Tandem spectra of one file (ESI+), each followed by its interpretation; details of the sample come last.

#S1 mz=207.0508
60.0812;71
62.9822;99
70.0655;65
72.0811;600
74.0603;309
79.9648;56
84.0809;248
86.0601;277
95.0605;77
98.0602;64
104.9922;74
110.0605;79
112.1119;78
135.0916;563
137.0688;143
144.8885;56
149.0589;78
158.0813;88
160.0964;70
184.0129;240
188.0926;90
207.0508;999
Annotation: By mass alone: 86.0601 C4H8NO+. Elutes at 0.3 min.

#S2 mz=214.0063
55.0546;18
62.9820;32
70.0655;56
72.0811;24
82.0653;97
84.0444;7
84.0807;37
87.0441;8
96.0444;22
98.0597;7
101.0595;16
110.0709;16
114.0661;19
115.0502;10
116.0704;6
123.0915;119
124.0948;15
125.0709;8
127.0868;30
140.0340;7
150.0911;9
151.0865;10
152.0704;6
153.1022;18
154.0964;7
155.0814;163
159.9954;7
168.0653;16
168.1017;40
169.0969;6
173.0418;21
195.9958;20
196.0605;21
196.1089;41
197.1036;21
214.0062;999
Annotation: Losses from the precursor: H2O to 195.9958. Elutes at 0.3 min.

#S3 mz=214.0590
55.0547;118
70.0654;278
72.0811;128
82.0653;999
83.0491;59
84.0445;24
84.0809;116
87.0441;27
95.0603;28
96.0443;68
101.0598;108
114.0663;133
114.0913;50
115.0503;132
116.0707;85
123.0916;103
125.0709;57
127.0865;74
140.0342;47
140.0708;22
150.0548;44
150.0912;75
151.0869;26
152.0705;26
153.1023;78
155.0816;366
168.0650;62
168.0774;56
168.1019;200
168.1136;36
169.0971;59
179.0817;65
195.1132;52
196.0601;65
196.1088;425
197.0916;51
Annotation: Best ion formula, uncertain: C6H13KN3O3+. Elutes at 0.3 min.
Candidates for C6H13N3O3 [M+K]+, with the chance of each: Citrulline, NC(=O)NCCCC(N)C(=O)O, p=18%; something else, p=82%

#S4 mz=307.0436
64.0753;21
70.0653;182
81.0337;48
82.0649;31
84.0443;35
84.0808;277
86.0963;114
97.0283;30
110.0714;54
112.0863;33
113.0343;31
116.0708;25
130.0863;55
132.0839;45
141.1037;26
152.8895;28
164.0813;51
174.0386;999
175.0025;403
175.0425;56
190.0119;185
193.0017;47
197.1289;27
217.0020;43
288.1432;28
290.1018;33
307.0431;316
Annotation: Losses from the precursor: C5H8O4 to 175.0025. [M+K]+ of C10H12N4O5, probably Inosine, O=c1nc[nH]c2c1ncn2C1OC(CO)C(O)C1O. Elutes at 0.4 min.

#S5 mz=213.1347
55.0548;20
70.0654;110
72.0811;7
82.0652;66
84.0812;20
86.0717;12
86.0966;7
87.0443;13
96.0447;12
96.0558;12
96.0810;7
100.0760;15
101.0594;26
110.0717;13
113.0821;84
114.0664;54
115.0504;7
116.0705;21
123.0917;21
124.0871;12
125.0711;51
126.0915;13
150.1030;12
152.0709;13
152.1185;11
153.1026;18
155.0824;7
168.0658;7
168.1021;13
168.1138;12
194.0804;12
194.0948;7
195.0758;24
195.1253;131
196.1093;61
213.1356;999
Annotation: Losses from the precursor: NH3 to 196.1093, H2O to 195.1253. Composition C9H17N4O2+; not identified further. Elutes at 0.4 min.

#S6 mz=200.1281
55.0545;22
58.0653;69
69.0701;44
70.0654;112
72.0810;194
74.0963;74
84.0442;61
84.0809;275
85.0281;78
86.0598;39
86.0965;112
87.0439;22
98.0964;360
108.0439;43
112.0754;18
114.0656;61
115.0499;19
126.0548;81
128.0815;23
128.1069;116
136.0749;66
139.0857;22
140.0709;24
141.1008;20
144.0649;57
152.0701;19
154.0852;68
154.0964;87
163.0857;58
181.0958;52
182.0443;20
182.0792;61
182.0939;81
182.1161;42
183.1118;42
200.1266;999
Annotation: Losses from the precursor: C2H6O to 154.0852, C4H8 to 144.0649. Candidate ion formulas, none certain: C10H18NO3+ 0.90. If C10H18NO3+: fragment formulas: 98.0964 C6H12N+, 84.0809 C5H10N+. Elutes at 0.4 min.

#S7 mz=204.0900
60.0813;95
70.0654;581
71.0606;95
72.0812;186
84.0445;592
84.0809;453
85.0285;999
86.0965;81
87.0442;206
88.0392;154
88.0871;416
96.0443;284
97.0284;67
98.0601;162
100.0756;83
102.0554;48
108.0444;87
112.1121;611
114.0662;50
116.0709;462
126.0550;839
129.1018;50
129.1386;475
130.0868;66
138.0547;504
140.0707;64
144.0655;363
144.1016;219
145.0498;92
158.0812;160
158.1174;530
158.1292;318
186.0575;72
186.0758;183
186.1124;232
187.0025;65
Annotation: By mass alone: 138.0547 C7H8NO2+, 112.1121 C7H14N+, 96.0443 C5H6NO+, 88.0871 C3H10N3+, 84.0809 C5H10N+, 84.0445 C4H6NO+, 72.0812 C4H10N+, 70.0654 C4H8N+. Elutes at 0.4 min.

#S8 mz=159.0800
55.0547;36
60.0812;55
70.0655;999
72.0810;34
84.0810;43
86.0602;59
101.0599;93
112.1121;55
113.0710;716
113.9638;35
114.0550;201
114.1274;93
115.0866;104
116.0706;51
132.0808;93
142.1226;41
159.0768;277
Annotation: By mass alone: 112.1121 C7H14N+. Elutes at 0.4 min.

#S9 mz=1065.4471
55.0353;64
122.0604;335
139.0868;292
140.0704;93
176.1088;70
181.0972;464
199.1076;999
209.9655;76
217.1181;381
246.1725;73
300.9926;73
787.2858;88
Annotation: By mass alone: 140.0704 C7H10NO2+, 139.0868 C7H11N2O+, 122.0604 C7H8NO+. Elutes at 0.5 min.

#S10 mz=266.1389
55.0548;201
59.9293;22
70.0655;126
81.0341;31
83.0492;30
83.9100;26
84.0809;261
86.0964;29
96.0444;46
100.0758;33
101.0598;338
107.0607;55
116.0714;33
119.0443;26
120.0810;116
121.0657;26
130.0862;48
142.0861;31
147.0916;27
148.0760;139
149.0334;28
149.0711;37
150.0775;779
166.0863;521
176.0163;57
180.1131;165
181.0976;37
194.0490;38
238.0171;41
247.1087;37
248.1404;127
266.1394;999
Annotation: Losses from the precursor: C6H10O4 to 120.0810. Composition C14H20NO4+; not identified further. Elutes at 0.5 min.

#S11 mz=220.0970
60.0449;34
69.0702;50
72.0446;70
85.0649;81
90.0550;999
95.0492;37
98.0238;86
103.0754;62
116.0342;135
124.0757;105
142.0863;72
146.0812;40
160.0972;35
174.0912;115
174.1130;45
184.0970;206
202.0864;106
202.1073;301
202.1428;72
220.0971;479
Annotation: Losses from the precursor: H2O to 202.0864, CH2O2 to 174.0912. Best ion formula, uncertain: C12H14NO3+. Elutes at 0.5 min.

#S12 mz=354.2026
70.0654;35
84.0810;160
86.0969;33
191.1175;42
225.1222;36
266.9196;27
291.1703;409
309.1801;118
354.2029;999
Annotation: Losses from the precursor: CH3NO to 309.1801. Best ion formula, uncertain: C17H28N3O5+. Elutes at 0.5 min.

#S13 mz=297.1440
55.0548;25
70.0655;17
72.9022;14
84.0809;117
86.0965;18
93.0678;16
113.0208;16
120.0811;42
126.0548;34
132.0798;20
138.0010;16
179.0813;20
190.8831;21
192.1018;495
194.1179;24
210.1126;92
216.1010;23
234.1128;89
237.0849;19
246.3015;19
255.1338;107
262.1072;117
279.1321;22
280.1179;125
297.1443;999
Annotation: Losses from the precursor: NH3 to 280.1179, H2O + NH3 to 262.1072, C2H2O to 255.1338. Composition C14H21N2O5+; not identified further. This scan alone may not settle the call. Elutes at 0.5 min.

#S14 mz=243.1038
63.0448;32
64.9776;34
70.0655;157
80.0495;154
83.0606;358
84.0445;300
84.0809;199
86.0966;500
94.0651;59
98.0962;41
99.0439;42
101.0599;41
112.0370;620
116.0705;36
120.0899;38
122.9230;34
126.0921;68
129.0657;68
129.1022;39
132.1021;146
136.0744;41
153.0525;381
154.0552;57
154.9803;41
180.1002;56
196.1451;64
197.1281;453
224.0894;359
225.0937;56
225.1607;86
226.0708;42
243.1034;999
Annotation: By mass alone: 101.0599 C5H9O2+, 99.0439 C5H7O2+. Elutes at 0.6 min.

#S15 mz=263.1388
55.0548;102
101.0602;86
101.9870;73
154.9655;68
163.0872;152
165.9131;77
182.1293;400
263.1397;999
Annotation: Best ion formula, uncertain: C14H19N2O3+. This scan alone may not settle the call. Elutes at 0.7 min.

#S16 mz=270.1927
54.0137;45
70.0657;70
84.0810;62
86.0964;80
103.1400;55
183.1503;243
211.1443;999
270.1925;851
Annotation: Main product ions: 211.1443 C11H19N2O2+, 86.0964 C5H12N+, 84.0810 C5H10N+, 70.0657 C4H8N+. [M+H]+ of C12H23N5O2; a weak lead is cyclo(L-Leu-Arg), CC(C)CC1NC(=O)C(CCCNC(=N)N)NC1=O or something close to it. Class: Carboxylic acids and derivatives. Elutes at 0.7 min.
Candidates for C12H23N5O2 [M+H]+, with the chance of each: cyclo(L-Leu-Arg), CC(C)CC1NC(=O)C(CCCNC(=N)N)NC1=O, p=44%; CCC(C)C1NC(=O)C(CCCNC(=N)N)NC1=O (in silico), p=7%; something else, p=49%

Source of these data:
Sample origin: Rattus
Mass spectrometer: Q Exactive
Preparation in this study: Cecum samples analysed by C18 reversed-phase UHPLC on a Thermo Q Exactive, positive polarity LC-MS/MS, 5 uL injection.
Material: cecum
Method: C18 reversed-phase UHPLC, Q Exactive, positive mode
Dataset: SEED - Rat Cecum
Repository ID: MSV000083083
